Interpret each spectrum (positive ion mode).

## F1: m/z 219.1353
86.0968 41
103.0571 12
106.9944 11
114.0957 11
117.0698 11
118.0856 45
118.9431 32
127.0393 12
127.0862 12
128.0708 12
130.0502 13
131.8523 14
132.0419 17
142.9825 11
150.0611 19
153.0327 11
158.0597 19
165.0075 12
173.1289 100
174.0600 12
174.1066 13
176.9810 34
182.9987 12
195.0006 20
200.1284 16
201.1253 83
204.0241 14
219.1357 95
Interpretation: Likely formula C9H18N2O4 ([M+H]+, ion C9H19N2O4+). RT 0.6 min.

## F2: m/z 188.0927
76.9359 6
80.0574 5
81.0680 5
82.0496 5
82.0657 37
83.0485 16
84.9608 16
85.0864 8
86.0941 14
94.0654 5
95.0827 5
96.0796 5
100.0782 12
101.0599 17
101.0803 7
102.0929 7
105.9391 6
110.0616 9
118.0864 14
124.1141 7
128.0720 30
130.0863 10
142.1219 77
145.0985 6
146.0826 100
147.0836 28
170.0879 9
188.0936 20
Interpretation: Ion formula C8H14NO4+; adduct and structure open. This scan alone may not settle the call. RT 0.6 min.

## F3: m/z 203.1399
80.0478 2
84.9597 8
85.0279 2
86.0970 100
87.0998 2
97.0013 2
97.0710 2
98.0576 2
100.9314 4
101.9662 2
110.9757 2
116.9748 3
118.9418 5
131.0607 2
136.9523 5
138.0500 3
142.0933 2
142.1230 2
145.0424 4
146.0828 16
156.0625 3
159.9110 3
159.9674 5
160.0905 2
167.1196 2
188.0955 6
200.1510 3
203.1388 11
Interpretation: Likely formula C9H18N2O3 ([M+H]+, ion C9H19N2O3+). Class: Carboxylic acids and derivatives. RT 0.7 min.
Chance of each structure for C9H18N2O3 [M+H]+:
- Leu-ala, CC(C)CC(N)C(=O)NC(C)C(=O)O, p=32%
- Ala-Ile, CCC(C)C(NC(=O)C(C)N)C(=O)O, p=6%
- Ala-Leu, CC(C)CC(NC(=O)C(C)N)C(=O)O, p=4%
- not listed, p=58%
Peaks:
- 203.1388: precursor
- 86.0970: C5H12N+

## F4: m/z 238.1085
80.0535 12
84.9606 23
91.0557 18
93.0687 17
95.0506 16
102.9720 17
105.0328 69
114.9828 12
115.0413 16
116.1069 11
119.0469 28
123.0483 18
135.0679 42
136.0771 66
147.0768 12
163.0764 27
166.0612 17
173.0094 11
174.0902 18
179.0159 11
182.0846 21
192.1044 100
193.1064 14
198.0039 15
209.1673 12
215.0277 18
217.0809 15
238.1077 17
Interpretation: Likely formula C12H15NO4 ([M+H]+, ion C12H16NO4+). RT 0.7 min.

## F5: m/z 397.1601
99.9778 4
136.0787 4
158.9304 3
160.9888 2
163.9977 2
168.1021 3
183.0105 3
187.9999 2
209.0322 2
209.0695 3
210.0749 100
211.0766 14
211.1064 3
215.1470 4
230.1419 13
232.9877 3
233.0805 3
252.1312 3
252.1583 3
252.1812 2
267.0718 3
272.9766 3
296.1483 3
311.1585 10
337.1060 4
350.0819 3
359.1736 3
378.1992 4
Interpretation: Ranked ion formulas (unconfirmed): C16H26N2NaO8+, score 0.14. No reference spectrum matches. RT 0.8 min.

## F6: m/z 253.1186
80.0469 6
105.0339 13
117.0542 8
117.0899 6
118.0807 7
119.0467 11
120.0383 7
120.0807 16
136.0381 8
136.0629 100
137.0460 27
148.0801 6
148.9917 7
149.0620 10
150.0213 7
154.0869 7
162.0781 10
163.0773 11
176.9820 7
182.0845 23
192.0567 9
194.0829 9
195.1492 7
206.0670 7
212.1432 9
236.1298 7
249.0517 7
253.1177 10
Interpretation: Ion formula probably C12H17N2O4+. This scan alone may not settle the call. RT 0.8 min.
Peaks:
- 253.1177: precursor
- 182.0845: C12H10N2+•
- 154.0869: C8H12NO2+ (loss of C4H5NO2)
- 136.0629: C7H8N2O+•
- 120.0807: C8H10N+
- 117.0542: C5H9O3+
- 105.0339: C7H5O+

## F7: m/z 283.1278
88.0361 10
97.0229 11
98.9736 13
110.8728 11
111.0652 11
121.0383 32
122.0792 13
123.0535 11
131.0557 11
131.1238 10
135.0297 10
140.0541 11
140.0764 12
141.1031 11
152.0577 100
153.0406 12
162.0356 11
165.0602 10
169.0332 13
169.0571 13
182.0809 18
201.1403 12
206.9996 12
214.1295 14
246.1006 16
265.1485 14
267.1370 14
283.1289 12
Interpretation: Likely formula C11H20N2O5 ([M+Na]+, ion C11H20N2NaO5+). Class: Carboxylic acids and derivatives. This ion alone may not settle the call. RT 0.8 min.
Peaks:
- 283.1289: precursor
- 182.0809: C9H12NO3+
- 152.0577: C7H8N2O2+•
- 141.1031: C7H13N2O+
- 135.0297: C4H7O5+
- 123.0535: C4H8N2NaO+
- 121.0383: C4H6N2NaO+

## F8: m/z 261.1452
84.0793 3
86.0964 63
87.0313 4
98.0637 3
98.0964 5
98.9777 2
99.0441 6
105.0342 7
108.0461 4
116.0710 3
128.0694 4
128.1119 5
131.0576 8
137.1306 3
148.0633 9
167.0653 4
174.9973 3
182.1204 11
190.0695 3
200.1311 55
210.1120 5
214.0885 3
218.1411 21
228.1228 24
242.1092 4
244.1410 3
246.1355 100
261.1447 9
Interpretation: Likely formula C11H20N2O5 ([M+H]+, ion C11H21N2O5+). RT 0.8 min.

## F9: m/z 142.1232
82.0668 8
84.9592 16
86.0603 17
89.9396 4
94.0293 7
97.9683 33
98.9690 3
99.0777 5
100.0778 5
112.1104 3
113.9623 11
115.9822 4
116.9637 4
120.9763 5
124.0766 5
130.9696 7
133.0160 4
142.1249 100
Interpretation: Mass differences fit C4H8 to 86.0603. Fragments with one fitting formula: 86.0603 C4H8NO+. No confident formula. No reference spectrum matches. RT 0.8 min.

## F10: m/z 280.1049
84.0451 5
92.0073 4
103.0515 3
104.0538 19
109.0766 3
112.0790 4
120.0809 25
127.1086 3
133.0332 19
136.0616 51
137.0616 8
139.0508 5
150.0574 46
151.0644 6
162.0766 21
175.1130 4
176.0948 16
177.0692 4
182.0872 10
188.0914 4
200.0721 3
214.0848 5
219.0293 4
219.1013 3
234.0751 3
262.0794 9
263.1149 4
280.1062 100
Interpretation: Ion formula probably C11H14N5O4+. RT 0.9 min.

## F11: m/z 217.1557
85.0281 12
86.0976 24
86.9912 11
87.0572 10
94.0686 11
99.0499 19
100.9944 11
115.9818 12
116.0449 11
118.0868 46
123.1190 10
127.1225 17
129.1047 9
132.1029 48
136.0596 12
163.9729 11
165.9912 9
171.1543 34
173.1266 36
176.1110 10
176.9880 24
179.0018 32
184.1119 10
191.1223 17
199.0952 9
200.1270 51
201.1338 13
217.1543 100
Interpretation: Likely formula C10H20N2O3 ([M+H]+, ion C10H21N2O3+). RT 0.9 min.

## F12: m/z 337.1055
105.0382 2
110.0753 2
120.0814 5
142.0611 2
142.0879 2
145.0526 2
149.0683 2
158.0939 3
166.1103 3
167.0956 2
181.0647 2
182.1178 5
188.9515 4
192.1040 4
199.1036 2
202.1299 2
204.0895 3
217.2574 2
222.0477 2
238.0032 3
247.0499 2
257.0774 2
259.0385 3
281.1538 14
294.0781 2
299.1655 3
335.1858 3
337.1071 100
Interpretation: Fragments with one fitting formula: 142.0611 C5H8N3O2+, 120.0814 C8H10N+. No confident formula. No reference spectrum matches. RT 1.0 min.

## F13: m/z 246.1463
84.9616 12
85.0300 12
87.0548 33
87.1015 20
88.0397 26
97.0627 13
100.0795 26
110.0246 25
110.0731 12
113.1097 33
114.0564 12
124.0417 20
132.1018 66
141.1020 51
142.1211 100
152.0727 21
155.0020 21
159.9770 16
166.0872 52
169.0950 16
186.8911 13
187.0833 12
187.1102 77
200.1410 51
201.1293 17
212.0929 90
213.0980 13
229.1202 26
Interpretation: Likely formula C10H19N3O4 ([M+H]+, ion C10H20N3O4+). RT 1.3 min.

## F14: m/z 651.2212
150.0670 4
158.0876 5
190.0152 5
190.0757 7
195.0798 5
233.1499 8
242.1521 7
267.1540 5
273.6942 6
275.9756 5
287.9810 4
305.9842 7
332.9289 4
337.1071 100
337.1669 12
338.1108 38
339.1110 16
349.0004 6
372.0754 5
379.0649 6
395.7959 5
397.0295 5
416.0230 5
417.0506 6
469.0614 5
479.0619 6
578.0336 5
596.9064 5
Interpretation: Ion formula probably C36H36NaO10+. This ion alone may not settle the call. RT 1.4 min.
Peaks:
- 337.1669: C18H25O6+
- 195.0798: C14H11O+

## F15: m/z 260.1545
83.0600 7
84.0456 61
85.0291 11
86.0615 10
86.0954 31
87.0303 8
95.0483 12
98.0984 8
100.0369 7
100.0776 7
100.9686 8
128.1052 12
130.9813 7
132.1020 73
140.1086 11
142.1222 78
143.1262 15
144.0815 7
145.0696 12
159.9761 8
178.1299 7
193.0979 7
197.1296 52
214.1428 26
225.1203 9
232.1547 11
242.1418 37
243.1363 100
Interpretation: Fragments with one fitting formula: 83.0600 C4H7N2+. No confident formula. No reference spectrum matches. RT 1.4 min.

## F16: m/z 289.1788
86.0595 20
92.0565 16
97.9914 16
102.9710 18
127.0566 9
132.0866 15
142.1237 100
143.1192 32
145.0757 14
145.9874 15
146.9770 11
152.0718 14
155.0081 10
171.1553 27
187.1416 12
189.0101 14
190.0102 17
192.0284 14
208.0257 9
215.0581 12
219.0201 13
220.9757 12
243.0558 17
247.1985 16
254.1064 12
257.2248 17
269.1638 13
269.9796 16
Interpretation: Mass differences fit C6H10O4 to 143.1192. Fragments with one fitting formula: 142.1237 C8H16NO+, 86.0595 C4H8NO+. No confident formula. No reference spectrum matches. RT 1.5 min.

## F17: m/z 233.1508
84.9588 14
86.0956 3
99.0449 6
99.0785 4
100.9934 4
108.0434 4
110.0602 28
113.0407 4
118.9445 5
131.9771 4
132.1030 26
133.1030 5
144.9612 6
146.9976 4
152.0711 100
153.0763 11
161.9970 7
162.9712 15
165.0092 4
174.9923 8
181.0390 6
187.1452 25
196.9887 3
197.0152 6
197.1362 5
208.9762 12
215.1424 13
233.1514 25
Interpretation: Likely formula C10H20N2O4 ([M+H]+, ion C10H21N2O4+). Class: Carboxylic acids and derivatives. RT 1.5 min.
Peaks:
- 233.1514: precursor
- 187.1452: C9H19N2O2+ (loss of CH2O2)
- 152.0711: C8H10NO2+ (loss of C2H11NO2)
- 132.1030: C6H14NO2+
- 110.0602: C6H8NO+
- 99.0449: C5H7O2+

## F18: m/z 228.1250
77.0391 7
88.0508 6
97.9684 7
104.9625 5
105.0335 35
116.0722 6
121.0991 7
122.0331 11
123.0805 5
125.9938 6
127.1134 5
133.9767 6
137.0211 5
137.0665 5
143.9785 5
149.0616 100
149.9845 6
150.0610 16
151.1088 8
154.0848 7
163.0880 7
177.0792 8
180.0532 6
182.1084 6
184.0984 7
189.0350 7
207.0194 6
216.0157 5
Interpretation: Ion formula C11H18NO4+; adduct and structure open. This scan alone may not settle the call. Some main peaks are unassigned, so the spectrum may be mixed. RT 1.7 min.

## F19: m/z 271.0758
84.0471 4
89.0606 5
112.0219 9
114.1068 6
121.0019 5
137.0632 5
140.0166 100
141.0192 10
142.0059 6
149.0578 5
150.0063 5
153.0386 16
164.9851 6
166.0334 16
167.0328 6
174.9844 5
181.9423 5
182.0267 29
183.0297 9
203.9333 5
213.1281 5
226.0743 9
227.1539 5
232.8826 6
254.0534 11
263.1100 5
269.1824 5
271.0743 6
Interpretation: Likely formula C11H14N2O4S ([M+H]+, ion C11H15N2O4S+). RT 1.7 min.
Chance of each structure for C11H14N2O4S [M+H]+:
- 3-(Cystein-S-yl)paracetamol, CC(=O)Nc1ccc(O)c(SCC(N)C(=O)O)c1, p=21%
- CC(=O)Nc1ccc(SCC(N)C(=O)O)cc1O (in silico), p=5%
- CC(=O)Nc1ccc(O)cc1SCC(N)C(=O)O, p=4%
- not listed, p=70%
Peaks:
- 271.0743: precursor
- 182.0267: C8H8NO2S+ (loss of C3H7NO2)
- 166.0334: C8H8NOS+
- 140.0166: C6H6NOS+
- 112.0219: C5H6NS+
- 89.0606: C4H9O2+

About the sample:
Species: Homo sapiens
MS platform: maXis
Study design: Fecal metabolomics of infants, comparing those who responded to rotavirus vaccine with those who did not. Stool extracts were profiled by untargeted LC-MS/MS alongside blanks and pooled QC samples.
Sample: treatment: antibiotic use: <1 month; clinical group: rotavirus vaccine non-responder; material: stool; extract: 90% ethanol; cesarean delivery: No
Data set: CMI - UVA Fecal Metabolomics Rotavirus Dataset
Keywords: CMI, GNPS, Fecal, Metabolomics
